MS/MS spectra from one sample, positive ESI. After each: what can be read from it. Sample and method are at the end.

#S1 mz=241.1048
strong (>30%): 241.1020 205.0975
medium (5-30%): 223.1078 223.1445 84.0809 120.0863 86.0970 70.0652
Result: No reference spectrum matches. Formula: undetermined. Small ions: 86.0970 C5H12N+, 84.0809 C5H10N+, 70.0652 C4H8N+. RT = 0.9 min

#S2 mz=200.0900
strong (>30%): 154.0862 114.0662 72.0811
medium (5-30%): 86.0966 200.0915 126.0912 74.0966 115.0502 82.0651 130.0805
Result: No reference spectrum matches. Formula: undetermined. Small ions: 154.0862 C8H12NO2+, 126.0912 C7H12NO+, 86.0966 C5H12N+, 82.0651 C5H8N+, 74.0966 C4H12N+, 72.0811 C4H10N+. RT = 0.9 min

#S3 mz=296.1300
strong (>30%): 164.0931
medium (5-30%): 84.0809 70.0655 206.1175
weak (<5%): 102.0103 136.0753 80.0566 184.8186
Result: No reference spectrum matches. Formula: undetermined. Small ions: 164.0931 C7H10N5+, 84.0809 C5H10N+, 70.0655 C4H8N+. RT = 0.9 min

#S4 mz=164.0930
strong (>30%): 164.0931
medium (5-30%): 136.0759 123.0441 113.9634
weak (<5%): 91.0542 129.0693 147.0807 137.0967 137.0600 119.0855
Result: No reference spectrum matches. Formula: undetermined. Small ions: 136.0759 C8H10NO+, 119.0855 C9H11+, 91.0542 C7H7+. RT = 1.0 min

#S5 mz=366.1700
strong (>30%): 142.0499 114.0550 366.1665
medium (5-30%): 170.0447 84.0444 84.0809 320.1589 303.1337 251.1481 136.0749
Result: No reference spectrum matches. Formula: undetermined. Small ions: 142.0499 C6H8NO3+, 114.0550 C5H8NO2+, 84.0809 C5H10N+, 84.0444 C4H6NO+. RT = 1.0 min

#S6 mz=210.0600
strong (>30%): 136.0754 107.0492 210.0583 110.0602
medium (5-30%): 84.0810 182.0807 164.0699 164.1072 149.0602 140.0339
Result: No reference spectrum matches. Formula: undetermined. Small ions: 136.0754 C8H10NO+, 110.0602 C6H8NO+, 107.0492 C7H7O+, 84.0810 C5H10N+. RT = 1.1 min

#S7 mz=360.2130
strong (>30%): 86.0965 [C5H12N+] 199.1804 [C11H23N2O+]
medium (5-30%): 129.1025 [C6H13N2O+] 227.1754 [C12H23N2O2+] 84.0811 [C5H10N+] 307.1641
weak (<5%): 178.0225 216.0102 261.2332 71.0114
Result: Ion C16H30N3O6+, likely [M+H]+ of C16H29N3O6; structure open. RT = 1.2 min.
Chance of each structure for C16H29N3O6 [M+H]+: Ile-Ile-Asp, CCC(C)C(N)C(=O)NC(C(=O)NC(CC(=O)O)C(=O)O)C(C)CC: 0.11; Ile-Leu-Asp, CCC(C)C(N)C(=O)NC(CC(C)C)C(=O)NC(CC(=O)O)C(=O)O: 0.09; Leu-Ile-Asp, CCC(C)C(NC(=O)C(N)CC(C)C)C(=O)NC(CC(=O)O)C(=O)O: 0.08; Leu-Leu-Asp, CC(C)CC(N)C(=O)NC(CC(C)C)C(=O)NC(CC(=O)O)C(=O)O: 0.06; none of these: 0.66

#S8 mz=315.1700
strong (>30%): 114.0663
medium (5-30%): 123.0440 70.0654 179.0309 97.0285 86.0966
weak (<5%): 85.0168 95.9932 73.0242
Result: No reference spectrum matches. Formula: undetermined. Small ions: 123.0440 C7H7O2+, 114.0663 C4H8N3O+, 97.0285 C5H5O2+, 86.0966 C5H12N+, 70.0654 C4H8N+. RT = 1.3 min

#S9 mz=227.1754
strong (>30%): 86.0965 [C5H12N+] 181.1448
medium (5-30%): 210.0764 199.1806 [C11H23N2O+]
weak (<5%): 125.0821 227.1734 [precursor] 85.0643 69.0701 158.1242 95.8556
Result: Tentative composition C12H23N2O2+. Likely class: Carboxylic acids and derivatives. RT = 1.4 min.
Chance of each structure: Cyclo(L-leucyl-leucyl), CC(C)CC1NC(=O)C(CC(C)C)NC1=O as [M+H]+: 0.09; Leucylleucine, CC(C)CC(N)C(=O)NC(CC(C)C)C(=O)O as [M+H-H2O]+: 0.03; 3-butan-2-yl-6-tert-butylpiperazine-2,5-dione, CCC(C)C1NC(=O)C(C(C)(C)C)NC1=O as [M+H]+: 0.03; none of these: 0.85

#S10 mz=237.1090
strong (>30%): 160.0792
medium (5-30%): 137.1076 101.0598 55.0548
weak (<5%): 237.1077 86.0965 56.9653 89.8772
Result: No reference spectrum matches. Formula candidates: C9H21N2OS2+, score 0.64. The first would be C9H20N2OS2 as [M+H]+. Under C9H21N2OS2+: fragment formulas: 160.0792 C7H14NOS+, 137.1076 C8H13N2+, 86.0965 C5H12N+, 55.0548 C4H7+. RT = 1.5 min

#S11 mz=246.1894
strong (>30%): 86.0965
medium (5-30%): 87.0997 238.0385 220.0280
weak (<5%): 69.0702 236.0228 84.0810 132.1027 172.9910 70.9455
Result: Ion C12H25N2O3+, likely [M+H]+ of C12H24N2O3; structure open. Likely class: Carboxylic acids and derivatives. The selected precursor is its M+1 isotope peak. RT = 1.7 min

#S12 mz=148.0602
strong (>30%): 84.0444 [C4H6NO+]
medium (5-30%): 102.0551 [C4H8NO2+] 84.0808 130.0500 [C5H8NO3+] 130.9659 130.0869 103.0543 91.0538 107.9504 120.0805
Result: [M+H]+ of C5H9NO4, probably glutamic acid, NC(CCC(=O)O)C(=O)O. RT = 1.9 min.
Chance of each structure for C5H9NO4 [M+H]+: glutamic acid, NC(CCC(=O)O)C(=O)O: 0.90; none of these: 0.10

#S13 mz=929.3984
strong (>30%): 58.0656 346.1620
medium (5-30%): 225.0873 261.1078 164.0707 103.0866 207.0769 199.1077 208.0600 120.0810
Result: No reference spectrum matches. Formula: undetermined. Small ions: 120.0810 C8H10N+, 103.0866 C4H11N2O+, 58.0656 C3H8N+. RT = 2.2 min

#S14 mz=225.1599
strong (>30%): 225.1599 [precursor]
medium (5-30%): 179.1181 [C10H15N2O+] 110.0597 [C6H8NO+] 70.0656 [C4H8N+] 179.0697 76.0396 [C2H6NO2+] 73.9640
Result: Ion C12H21N2O2+, likely [M+H]+ of C12H20N2O2; structure open. RT = 2.2 min

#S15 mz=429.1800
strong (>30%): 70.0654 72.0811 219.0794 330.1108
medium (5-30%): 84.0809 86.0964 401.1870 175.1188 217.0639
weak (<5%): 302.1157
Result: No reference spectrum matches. Formula candidates: C18H29N4O6S+, score 0.15. Small ions: 86.0964 C5H12N+, 84.0809 C5H10N+, 72.0811 C4H10N+, 70.0654 C4H8N+. RT = 2.2 min

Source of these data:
Organism: Mus musculus
Mass spectrometer: Q Exactive
This injection: strain: C57BL/6N; method: C18 reverse phase, positive mode, Q Exactive; material: feces; time: day -1; treatment: vehicle (borate-buffered saline); setting: chronic disruption of rhythms; latitude and longitude as deposited: 40.10 N, 107.25 W; social defeat: SHC
Project: ONR Primary - Stool
